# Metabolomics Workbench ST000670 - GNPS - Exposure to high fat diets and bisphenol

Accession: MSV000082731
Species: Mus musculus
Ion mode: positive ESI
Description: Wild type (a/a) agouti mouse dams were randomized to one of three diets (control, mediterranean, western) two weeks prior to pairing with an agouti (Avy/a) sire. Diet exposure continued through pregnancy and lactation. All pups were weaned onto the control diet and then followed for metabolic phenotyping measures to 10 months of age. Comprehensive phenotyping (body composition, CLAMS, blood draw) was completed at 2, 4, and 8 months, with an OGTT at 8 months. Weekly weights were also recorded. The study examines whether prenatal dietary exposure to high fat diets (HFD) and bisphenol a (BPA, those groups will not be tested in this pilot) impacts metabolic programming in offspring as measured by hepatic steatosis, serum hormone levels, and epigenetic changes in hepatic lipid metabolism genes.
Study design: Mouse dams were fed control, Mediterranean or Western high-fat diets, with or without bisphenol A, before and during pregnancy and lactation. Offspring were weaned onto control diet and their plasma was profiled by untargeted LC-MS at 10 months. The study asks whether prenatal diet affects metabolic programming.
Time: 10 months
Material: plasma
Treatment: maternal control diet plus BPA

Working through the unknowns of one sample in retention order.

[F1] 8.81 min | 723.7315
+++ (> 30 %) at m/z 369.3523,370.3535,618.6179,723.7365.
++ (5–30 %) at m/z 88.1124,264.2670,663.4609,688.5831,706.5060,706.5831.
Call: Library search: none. Ranked ion formulas (unconfirmed): C46H95N2O3+ 0.10. By mass alone: 88.1124 C5H14N+.

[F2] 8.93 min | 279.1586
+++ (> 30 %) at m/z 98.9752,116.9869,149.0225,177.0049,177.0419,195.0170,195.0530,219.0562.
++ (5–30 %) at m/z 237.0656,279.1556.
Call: C16H23O4+; most likely C16H22O4 as [M+H]+. No structure assigned. Much of the strong signal is not assigned to this ion.

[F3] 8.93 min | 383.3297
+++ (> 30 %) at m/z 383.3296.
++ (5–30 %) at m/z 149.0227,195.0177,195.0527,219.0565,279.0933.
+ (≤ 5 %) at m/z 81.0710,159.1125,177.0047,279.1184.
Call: Ion formula probably C27H43O+. The call may need more than this one scan.

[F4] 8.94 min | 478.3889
+++ (> 30 %) at m/z 88.1126 [C5H14N+],413.2650.
++ (5–30 %) at m/z 391.2861 [C24H39O4+ (loss of C5H13N)],478.3869 [precursor].
+ (≤ 5 %) at m/z 149.0228.
Call: Ion formula probably C29H52NO4+. The call may need more than this one scan.

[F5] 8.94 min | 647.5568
+++ (> 30 %) at m/z 607.5632,647.5574 [precursor].
++ (5–30 %) at m/z 341.3052 [C21H41O3+],413.2646,478.3898,612.5925.
+ (≤ 5 %) at m/z 478.3472,625.6077,642.6021,642.6283.
Call: Ion formula probably C39H76NaO5+.

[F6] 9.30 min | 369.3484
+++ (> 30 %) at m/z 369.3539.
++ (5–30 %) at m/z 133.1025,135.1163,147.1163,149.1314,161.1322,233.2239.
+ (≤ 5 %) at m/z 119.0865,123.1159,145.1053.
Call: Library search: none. Ranked ion formulas (unconfirmed): C22H45N2O2+ 0.22. By mass alone: 161.1322 C12H17+, 147.1163 C11H15+, 135.1163 C10H15+.

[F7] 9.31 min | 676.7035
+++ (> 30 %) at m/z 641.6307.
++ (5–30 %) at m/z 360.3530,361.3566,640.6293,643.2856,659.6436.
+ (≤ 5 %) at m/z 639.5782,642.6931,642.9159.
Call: Reads as inorganic or metal-containing ion.

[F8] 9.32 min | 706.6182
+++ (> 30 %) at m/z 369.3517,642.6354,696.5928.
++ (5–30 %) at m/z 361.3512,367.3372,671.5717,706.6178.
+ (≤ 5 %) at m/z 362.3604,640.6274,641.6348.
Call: Ion formula probably C47H80NO3+. Another ion of the same compound would help confirm this. Much of the strong signal is not assigned to this ion.

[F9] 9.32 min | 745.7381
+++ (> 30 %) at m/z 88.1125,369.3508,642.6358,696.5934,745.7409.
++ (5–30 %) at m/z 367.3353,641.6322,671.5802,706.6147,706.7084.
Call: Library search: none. No formula scored well. By mass alone: 88.1125 C5H14N+.

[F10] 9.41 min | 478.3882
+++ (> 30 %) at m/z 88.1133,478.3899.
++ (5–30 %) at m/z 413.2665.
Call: Ion formula probably C29H52NO4+. This scan alone may not settle the call.

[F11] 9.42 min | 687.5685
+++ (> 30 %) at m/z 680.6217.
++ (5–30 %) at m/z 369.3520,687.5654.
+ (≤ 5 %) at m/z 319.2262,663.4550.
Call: Reads as inorganic or metal-containing ion.

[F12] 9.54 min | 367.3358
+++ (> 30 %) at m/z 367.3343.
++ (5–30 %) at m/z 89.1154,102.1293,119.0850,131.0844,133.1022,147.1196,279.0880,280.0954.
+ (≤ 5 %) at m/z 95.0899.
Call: Ion formula probably C27H43+. This scan alone may not settle the call.

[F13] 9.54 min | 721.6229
+++ (> 30 %) at m/z 369.3519 [C27H45+],663.4540,663.5707 [C45H75O3+ (loss of C2H6N2)],721.6193 [precursor].
++ (5–30 %) at m/z 59.0618,295.2288 [C21H29N+•],495.2621,551.3342,607.3926,663.6478.
Call: Ion formula probably C47H81N2O3+. Another ion of the same compound would help confirm this.

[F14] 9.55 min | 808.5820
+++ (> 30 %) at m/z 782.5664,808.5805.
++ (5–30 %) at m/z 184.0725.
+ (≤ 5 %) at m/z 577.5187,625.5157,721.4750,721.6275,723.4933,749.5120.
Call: Likely the lipid PC 36:2 (C44H84NO8P, [M+Na]+).

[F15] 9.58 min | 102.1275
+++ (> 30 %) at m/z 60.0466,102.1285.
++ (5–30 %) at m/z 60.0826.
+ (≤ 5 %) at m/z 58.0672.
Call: Ion formula probably C6H16N+.

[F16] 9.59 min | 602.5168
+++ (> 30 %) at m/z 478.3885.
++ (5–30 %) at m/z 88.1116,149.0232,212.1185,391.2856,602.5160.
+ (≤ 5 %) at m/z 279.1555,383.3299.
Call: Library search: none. Ranked ion formulas (unconfirmed): C38H68NO4+ 0.66. Under C38H68NO4+: assigned ions: 478.3885 C29H52NO4+, 391.2856 C24H39O4+, 149.0232 C8H5O3+.

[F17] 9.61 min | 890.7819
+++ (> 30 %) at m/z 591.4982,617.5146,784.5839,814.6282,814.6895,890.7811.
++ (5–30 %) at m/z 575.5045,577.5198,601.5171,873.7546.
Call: Ion formula probably C55H104NO7+.

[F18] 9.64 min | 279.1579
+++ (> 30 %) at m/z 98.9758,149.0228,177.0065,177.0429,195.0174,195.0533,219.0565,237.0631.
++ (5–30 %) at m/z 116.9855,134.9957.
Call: C16H23O4+; most likely C16H22O4 as [M+H]+. No structure assigned. Much of the strong signal is not assigned to this ion.

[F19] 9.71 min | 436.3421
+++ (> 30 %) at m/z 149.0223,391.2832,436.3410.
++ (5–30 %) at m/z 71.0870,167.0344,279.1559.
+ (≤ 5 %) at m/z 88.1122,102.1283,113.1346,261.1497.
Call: Ion formula C26H46NO4+; adduct and structure open. This scan alone may not settle the call.

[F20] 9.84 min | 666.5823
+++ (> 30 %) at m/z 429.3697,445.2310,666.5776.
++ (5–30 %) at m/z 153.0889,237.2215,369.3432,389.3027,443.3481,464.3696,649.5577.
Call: Ion formula probably C44H76NO3+. This scan alone may not settle the call.

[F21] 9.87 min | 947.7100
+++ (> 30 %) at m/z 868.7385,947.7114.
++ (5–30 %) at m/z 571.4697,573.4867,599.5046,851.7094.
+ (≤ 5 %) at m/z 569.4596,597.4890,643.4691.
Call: Ion formula probably C61H96NaO6+. This scan alone may not settle the call.

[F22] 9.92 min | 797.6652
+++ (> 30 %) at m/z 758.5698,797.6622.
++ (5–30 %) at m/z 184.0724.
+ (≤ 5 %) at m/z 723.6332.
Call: Ion formula probably C49H90NaO6+. Another ion of the same compound would help confirm this.

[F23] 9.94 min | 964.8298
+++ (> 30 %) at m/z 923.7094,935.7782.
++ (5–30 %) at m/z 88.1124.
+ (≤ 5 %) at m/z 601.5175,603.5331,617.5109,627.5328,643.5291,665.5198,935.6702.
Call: Ion formula probably C62H110NO6+. This scan alone may not settle the call.

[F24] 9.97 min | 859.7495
+++ (> 30 %) at m/z 547.4720 [C35H63O4+],573.4872 [C37H65O4+],599.5014,844.7376.
++ (5–30 %) at m/z 545.4568 [C35H61O4+],601.5171,827.7089,859.7507 [precursor].
+ (≤ 5 %) at m/z 59.0622,263.2357.
Call: Ion formula probably C53H99N2O6+. Another ion of the same compound would help confirm this.

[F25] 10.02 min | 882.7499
+++ (> 30 %) at m/z 573.4865 [C37H65O4+],599.5029 [C39H67O4+],870.7527,882.7520 [precursor].
++ (5–30 %) at m/z 561.4867 [C36H65O4+],585.4880 [C38H65O4+],853.7269 [C55H97O6+ (loss of CH3N)],865.7247 [C56H97O6+ (loss of NH3)].
+ (≤ 5 %) at m/z 571.4727,575.5034.
Call: Ion formula probably C56H100NO6+.

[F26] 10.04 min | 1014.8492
+++ (> 30 %) at m/z 599.5024 [C39H67O4+],623.5012 [C41H67O4+],920.7681 [C59H102NO6+ (loss of C7H10)].
++ (5–30 %) at m/z 88.1119,337.2736 [C21H37O3+],903.7447 [C59H99O6+ (loss of C7H13N)],1014.8436 [precursor].
+ (≤ 5 %) at m/z 269.2256,287.2379,601.5162.
Call: Ion formula probably C66H112NO6+.

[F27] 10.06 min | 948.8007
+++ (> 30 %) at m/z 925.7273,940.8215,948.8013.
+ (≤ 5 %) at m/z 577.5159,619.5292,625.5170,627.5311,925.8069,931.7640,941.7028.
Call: Ion formula probably C61H106NO6+.

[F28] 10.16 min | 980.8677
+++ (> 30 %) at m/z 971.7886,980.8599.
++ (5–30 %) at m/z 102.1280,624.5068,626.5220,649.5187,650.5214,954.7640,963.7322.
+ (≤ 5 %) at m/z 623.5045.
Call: Ion formula probably C63H114NO6+. Much of the strong signal is not assigned to this ion.

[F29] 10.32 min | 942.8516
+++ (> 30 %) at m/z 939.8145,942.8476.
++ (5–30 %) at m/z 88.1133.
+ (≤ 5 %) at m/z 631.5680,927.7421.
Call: Ion formula probably C60H112NO6+.

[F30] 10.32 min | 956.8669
+++ (> 30 %) at m/z 942.8454 [C60H112NO6+ (loss of CH2)],956.8597 [precursor].
++ (5–30 %) at m/z 102.1283,939.8079.
+ (≤ 5 %) at m/z 943.7233.
Call: Ion formula probably C61H114NO6+. This scan alone may not settle the call.
